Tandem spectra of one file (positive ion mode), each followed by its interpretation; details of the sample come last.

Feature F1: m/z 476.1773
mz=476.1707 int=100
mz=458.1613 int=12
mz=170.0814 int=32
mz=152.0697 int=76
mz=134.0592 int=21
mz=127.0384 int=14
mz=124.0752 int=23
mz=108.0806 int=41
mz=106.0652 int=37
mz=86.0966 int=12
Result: Fragments with one fitting formula: 170.0814 C8H12NO3+, 108.0806 C7H10N+, 106.0652 C7H8N+. Formula: undetermined. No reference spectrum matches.

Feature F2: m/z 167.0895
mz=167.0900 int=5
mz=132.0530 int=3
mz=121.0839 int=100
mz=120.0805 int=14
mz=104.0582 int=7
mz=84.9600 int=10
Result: Mass differences fit CH2O2 to 121.0839. Ion formula C9H12NO2+; adduct and structure open. What was isolated is the M+1 isotope of that ion.

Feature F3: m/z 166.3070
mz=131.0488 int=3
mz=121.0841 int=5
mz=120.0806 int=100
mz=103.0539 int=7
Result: Formula: undetermined. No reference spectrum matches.

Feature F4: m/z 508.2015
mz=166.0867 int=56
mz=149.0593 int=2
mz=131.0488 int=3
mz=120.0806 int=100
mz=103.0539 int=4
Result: Fragments with one fitting formula: 120.0806 C8H10N+. Often a marker: 120.0806 (phenylalanine immonium); isomers are possible. Formula candidates: C21H34NO13+ (100% of fragment height). The first would be C21H30O13 as [M+NH4]+. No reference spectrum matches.

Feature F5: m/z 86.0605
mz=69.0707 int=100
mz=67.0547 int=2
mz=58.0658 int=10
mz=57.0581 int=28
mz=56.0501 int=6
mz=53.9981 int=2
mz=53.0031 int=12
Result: Mass differences fit CO to 58.0658. Fragments with one fitting formula: 58.0658 C3H8N+, 56.0501 C3H6N+. Formula: undetermined. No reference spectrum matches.

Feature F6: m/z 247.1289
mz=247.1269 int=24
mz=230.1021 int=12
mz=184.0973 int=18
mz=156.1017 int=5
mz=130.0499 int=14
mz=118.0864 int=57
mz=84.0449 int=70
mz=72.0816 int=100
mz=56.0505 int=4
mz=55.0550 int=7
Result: Mass differences fit NH3 to 230.1021, C5H7NO3 to 118.0864. Peaks explained: 118.0864 C5H12NO2+, 84.0449 C4H6NO+, 72.0816 C4H10N+. [M+H]+ of C10H18N2O5, probably gamma-glutamylvaline, CC(C)C(NC(=O)CCC(N)C(=O)O)C(=O)O. Class: Carboxylic acids and derivatives.
Ranked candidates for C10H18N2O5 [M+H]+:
- gamma-glutamylvaline, CC(C)C(NC(=O)CCC(N)C(=O)O)C(=O)O: 0.71
- 2-amino-5-[[(1S)-1-carboxybutyl]amino]-5-oxopentanoic acid, CCCC(NC(=O)CCC(N)C(=O)O)C(=O)O: 0.04
- something else: 0.25

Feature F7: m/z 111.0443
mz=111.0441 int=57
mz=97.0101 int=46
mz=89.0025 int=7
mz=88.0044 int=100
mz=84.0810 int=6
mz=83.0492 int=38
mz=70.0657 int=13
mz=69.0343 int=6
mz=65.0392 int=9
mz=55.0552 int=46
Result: Mass differences fit CO to 83.0492. Fragments with one fitting formula: 83.0492 C5H7O+, 69.0343 C4H5O+, 65.0392 C5H5+. Formula: undetermined. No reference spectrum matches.

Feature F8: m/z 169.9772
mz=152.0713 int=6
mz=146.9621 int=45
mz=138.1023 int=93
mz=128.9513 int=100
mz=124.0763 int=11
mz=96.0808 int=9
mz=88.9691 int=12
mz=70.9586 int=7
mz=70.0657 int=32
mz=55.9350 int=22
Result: Probably not a sample metabolite as such: iron adduct ion, FeC4H6N2O2+.

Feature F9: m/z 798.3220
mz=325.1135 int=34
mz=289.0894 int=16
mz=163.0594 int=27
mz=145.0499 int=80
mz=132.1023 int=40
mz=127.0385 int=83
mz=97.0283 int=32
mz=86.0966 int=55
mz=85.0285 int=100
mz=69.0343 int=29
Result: Best ion formula, uncertain: C30H56NO23+.

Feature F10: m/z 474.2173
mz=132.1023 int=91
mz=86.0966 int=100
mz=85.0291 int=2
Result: Fragments with one fitting formula: 132.1023 C6H14NO2+, 86.0966 C5H12N+. Often a marker: 86.0966 (leucine or isoleucine immonium); isomers are possible. Formula candidates: C18H36NO13+ (86% of fragment height); C31H28N3O2+ (86% of fragment height). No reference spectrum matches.

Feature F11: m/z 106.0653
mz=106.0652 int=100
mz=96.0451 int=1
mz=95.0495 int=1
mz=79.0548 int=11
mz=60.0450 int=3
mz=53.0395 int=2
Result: Mass differences fit HCN to 79.0548. Fragments: 79.0548 C6H7+, 53.0395 C4H5+. Best ion formula, uncertain: C7H8N+.

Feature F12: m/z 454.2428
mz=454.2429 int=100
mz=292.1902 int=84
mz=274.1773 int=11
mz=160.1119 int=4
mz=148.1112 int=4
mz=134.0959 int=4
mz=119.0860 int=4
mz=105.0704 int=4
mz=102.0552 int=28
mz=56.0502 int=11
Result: Mass differences fit C6H10O5 to 292.1902. Peaks explained: 292.1902 C17H26NO3+, 102.0552 C4H8NO2+, 56.0502 C3H6N+. C23H36NO8+; most likely C23H35NO8 as [M+H]+. No structure assigned.

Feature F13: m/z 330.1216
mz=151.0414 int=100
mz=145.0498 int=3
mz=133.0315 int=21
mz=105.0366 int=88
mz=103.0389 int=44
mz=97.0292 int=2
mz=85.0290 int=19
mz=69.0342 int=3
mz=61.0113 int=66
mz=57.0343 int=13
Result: Assigned ions: 105.0366 C4H9OS+, 103.0389 C4H7O3+, 61.0113 C2H5S+. Best ion formula, uncertain: C11H24NO8S+.

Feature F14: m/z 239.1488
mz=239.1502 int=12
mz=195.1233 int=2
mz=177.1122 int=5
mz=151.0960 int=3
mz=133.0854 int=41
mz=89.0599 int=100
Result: Main product ions: 133.0854 C6H13O3+, 89.0599 C4H9O2+. [M+H]+ of C10H22O6, probably pentaethylene glycol, OCCOCCOCCOCCOCCO. Class: Organooxygen compounds.
Ranked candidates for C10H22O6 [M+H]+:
- pentaethylene glycol, OCCOCCOCCOCCOCCO: 0.90
- something else: 0.10

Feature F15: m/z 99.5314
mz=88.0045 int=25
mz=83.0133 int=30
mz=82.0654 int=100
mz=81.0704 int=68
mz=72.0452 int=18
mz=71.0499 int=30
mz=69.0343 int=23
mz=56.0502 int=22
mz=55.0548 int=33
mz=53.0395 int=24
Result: Formula: undetermined. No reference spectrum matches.

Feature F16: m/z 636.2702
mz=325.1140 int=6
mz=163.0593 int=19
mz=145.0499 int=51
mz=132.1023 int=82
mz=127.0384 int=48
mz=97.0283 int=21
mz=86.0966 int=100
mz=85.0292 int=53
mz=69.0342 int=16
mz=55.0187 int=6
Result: Best ion formula, uncertain: C24H46NO18+. This ion alone may not settle the call.

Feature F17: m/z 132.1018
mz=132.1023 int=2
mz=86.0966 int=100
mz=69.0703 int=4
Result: Mass differences fit CH2O2 to 86.0966. Tentatively Isoleucine, CCC(C)C(N)C(=O)O or a related isomer (C6H13NO2, [M+H]+). Class: Carboxylic acids and derivatives.
Ranked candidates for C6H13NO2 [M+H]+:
- Isoleucine, CCC(C)C(N)C(=O)O: 0.26
- Leucine, CC(C)CC(N)C(=O)O: 0.09
- Norleucine, CCCCC(N)C(=O)O: 0.03
- something else: 0.62

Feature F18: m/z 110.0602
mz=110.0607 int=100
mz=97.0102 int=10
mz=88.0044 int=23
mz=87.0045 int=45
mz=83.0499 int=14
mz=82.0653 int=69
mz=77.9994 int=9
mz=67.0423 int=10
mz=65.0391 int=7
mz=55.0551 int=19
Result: Mass differences fit HCN to 83.0499, CO to 82.0653, CH3NO to 65.0391. Best ion formula, uncertain: C6H8NO+. This spectrum alone may not be enough to confirm it.

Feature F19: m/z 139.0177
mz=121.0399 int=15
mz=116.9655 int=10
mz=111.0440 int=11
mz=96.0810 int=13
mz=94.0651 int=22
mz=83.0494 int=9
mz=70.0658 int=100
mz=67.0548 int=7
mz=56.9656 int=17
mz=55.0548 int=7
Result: Fragments with one fitting formula: 55.0548 C4H7+. Formula: undetermined. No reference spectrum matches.

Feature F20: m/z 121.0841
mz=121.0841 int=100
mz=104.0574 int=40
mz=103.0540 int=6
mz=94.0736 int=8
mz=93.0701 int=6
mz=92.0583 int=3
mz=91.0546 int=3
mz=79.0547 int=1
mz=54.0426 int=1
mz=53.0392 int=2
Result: Mass differences fit NH3 to 104.0574, HCN to 94.0736. Formula: undetermined. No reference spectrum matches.

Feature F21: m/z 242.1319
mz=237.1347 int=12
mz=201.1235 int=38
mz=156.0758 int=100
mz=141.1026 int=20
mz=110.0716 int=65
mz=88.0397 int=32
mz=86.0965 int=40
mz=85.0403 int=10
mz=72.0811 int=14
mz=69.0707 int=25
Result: Fragments with one fitting formula: 141.1026 C7H13N2O+, 110.0716 C5H8N3+, 86.0965 C5H12N+. Often a marker: 110.0716 (histidine immonium), 86.0965 (leucine or isoleucine immonium); isomers are possible. Formula: undetermined. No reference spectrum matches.

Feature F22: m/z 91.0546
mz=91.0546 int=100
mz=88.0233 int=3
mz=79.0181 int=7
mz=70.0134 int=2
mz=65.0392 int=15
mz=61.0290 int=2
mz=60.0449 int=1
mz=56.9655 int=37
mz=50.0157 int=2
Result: Best ion formula, uncertain: C7H7+. Possibly formed in the source.

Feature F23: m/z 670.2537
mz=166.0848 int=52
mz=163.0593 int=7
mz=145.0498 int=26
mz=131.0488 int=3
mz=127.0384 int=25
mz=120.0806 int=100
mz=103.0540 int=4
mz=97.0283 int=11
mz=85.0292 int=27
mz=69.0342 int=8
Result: Fragments with one fitting formula: 145.0498 C6H9O4+, 120.0806 C8H10N+, 85.0292 C4H5O2+. Often a marker: 120.0806 (phenylalanine immonium); isomers are possible. Formula candidates: C25H45NNaO18+ (93% of fragment height). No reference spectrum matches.

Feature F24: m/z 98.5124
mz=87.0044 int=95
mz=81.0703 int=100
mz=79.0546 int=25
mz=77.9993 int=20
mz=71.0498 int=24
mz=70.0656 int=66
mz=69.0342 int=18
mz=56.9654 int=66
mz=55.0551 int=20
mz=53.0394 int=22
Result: Formula: undetermined. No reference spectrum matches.

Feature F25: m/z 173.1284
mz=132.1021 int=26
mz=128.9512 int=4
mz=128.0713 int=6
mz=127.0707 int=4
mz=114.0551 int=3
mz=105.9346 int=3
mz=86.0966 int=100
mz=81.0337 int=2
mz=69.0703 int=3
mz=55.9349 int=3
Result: Fragments: 132.1021 C6H14NO2+, 128.0713 C6H10NO2+, 86.0966 C5H12N+. C8H17N2O2+; most likely C8H16N2O2 as [M+H]+. No structure assigned. Class: Carboxylic acids and derivatives.

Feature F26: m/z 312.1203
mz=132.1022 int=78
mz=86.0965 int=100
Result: Fragments with one fitting formula: 132.1022 C6H14NO2+, 86.0965 C5H12N+. Often a marker: 86.0965 (leucine or isoleucine immonium); isomers are possible. Formula candidates: C11H23NO7P+ (95% of fragment height); C16H19NNaO4+ (91% of fragment height); C13H18N3O6+ (95% of fragment height). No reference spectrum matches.

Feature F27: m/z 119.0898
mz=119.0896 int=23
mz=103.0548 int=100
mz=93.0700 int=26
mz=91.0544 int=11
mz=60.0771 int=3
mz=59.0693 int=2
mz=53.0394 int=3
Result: Formula: undetermined. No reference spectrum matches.

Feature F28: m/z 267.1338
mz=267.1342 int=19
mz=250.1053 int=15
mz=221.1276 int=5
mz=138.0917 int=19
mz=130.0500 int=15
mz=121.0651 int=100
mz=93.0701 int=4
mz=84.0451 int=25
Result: Mass differences fit C5H7NO3 to 138.0917. Peaks explained: 138.0917 C8H12NO+, 130.0500 C5H8NO3+, 121.0651 C8H9O+, 84.0451 C4H6NO+. [M+H]+ of C13H18N2O4, probably gamma-glutamyltyramine, NC(CCC(=O)NCCc1ccc(O)cc1)C(=O)O. Class: Carboxylic acids and derivatives.
Ranked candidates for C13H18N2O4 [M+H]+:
- gamma-glutamyltyramine, NC(CCC(=O)NCCc1ccc(O)cc1)C(=O)O: 0.72
- NC(=O)CCC(NCCc1ccc(O)cc1)C(=O)O: 0.03
- something else: 0.25

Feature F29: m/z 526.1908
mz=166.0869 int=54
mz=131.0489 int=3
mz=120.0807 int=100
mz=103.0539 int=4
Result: Formula candidates: C24H32NO12+ (100% of fragment height). The first would be C24H28O12 as [M+NH4]+. Assuming C24H32NO12+: main product ions: 166.0869 C9H12NO2+, 103.0539 C8H7+. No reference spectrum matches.

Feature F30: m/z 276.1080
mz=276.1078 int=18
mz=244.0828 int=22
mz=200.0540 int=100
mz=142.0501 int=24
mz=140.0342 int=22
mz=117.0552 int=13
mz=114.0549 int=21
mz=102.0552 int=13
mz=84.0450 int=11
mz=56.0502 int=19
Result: Mass differences fit CH4O to 244.0828, C6H10O5 to 114.0549. Fragment formulas: 244.0828 C10H14NO6+, 142.0501 C6H8NO3+, 140.0342 C6H6NO3+, 114.0549 C5H8NO2+. C11H18NO7+; most likely C11H17NO7 as [M+H]+. No structure assigned.

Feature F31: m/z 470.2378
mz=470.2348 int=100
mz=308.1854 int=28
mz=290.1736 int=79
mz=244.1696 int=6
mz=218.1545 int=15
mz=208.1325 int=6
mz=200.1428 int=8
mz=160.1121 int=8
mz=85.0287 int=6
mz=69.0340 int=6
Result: Mass differences fit C6H10O5 to 308.1854, C6H12O6 to 290.1736. Fragments with one fitting formula: 160.1121 C11H14N+, 85.0287 C4H5O2+, 69.0340 C4H5O+. Formula candidates: C23H36NO9+ (84% of fragment height). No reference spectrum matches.

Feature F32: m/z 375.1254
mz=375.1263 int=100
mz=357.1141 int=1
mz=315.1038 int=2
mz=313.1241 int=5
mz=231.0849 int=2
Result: Mass differences fit C2H4O2 to 315.1038. Ion formula C14H24NaO10+; adduct and structure open. This ion alone may not settle the call.

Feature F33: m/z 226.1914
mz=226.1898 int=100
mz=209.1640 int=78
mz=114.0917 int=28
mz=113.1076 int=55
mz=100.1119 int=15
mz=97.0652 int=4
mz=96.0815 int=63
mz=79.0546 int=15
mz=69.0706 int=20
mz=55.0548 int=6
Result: Fragments with one fitting formula: 114.0917 C6H12NO+, 113.1076 C6H13N2+, 96.0815 C6H10N+. Formula: undetermined. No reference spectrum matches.

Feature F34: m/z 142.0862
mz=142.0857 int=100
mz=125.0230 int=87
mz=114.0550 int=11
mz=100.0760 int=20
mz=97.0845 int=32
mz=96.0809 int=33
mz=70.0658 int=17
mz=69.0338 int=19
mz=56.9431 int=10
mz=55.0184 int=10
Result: Mass differences fit C2H4 to 114.0550, C2H2O to 100.0760, CH2O2 to 96.0809. Main product ions: 114.0550 C5H8NO2+, 100.0760 C5H10NO+, 96.0809 C6H10N+, 70.0658 C4H8N+, 69.0338 C4H5O+, 55.0184 C3H3O+. Ion formula C7H12NO2+; adduct and structure open.
